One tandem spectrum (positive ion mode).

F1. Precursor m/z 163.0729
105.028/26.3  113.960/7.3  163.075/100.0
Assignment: Ion formula C10H11O2+; adduct and structure open. A better scan would help confirm this. RT 3.5 min.

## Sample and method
Acquired on: maXis
Sample: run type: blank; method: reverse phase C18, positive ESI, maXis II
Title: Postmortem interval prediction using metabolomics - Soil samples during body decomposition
